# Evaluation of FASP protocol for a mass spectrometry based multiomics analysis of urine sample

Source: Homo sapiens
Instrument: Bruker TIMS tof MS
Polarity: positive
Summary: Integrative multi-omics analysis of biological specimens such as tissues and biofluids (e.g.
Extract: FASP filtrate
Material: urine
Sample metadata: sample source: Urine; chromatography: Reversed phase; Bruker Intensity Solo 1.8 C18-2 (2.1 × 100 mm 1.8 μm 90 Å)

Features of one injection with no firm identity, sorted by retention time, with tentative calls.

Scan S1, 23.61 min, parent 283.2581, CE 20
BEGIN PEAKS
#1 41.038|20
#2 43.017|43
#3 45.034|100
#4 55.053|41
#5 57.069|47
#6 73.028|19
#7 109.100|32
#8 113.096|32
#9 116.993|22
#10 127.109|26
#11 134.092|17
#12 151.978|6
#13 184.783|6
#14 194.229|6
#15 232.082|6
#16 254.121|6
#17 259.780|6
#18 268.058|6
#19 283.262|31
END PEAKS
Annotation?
By mass alone: 73.028 C3H5O2+, 57.069 C4H9+, 55.053 C4H7+, 45.034 C2H5O+, 43.017 C2H3O+, 41.038 C3H5+. Ranked ion formulas (unconfirmed): C18H35O2+ 0.35. The spectrum may be mixed.

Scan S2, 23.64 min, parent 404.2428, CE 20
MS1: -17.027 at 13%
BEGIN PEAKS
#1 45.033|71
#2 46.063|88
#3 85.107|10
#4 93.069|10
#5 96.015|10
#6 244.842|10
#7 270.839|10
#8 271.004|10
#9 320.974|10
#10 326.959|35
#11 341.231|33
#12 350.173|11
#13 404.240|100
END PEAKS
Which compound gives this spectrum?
By mass alone: 46.063 C2H8N+, 45.033 C2H5O+.

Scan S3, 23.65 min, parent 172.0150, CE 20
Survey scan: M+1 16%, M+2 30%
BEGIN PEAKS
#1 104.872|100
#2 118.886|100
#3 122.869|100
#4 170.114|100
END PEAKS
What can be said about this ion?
Reads as inorganic or metal-containing ion. (p = 0.65)

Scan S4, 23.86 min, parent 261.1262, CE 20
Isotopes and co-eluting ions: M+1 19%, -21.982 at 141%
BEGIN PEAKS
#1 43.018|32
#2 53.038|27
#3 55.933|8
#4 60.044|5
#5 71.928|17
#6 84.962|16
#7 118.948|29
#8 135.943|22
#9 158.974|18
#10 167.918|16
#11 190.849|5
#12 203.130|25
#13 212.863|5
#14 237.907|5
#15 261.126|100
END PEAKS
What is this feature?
By mass alone: 60.044 C2H6NO+, 43.018 C2H3O+.

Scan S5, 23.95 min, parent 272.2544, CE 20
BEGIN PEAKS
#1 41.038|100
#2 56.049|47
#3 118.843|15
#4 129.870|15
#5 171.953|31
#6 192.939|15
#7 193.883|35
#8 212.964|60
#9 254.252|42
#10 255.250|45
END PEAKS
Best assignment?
By mass alone: 56.049 C3H6N+, 41.038 C3H5+. The spectrum may be mixed.

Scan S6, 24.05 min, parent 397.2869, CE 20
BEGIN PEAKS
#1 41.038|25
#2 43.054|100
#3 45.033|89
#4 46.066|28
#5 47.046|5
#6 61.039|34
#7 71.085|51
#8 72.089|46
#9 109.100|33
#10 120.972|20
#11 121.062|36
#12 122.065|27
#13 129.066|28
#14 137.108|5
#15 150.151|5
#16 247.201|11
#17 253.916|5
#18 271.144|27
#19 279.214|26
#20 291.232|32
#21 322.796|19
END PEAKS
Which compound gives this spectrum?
By mass alone: 137.108 C8H13N2+, 71.085 C5H11+, 46.066 C2H8N+, 45.033 C2H5O+, 43.054 C3H7+, 41.038 C3H5+. The spectrum may be mixed.

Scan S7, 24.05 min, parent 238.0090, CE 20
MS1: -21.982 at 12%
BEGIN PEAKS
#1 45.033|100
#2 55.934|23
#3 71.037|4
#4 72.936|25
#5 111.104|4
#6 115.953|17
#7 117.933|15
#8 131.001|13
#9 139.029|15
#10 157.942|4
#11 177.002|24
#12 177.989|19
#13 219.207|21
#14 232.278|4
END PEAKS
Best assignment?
Neutral losses: C2H4O2 to 177.989. By mass alone: 45.033 C2H5O+.

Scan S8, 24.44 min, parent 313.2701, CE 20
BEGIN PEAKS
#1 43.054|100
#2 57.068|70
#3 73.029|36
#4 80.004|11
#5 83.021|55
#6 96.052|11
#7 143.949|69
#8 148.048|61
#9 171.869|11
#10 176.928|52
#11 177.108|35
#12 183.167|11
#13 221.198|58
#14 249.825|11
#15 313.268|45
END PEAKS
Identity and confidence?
By mass alone: 73.029 C3H5O2+, 43.054 C3H7+.
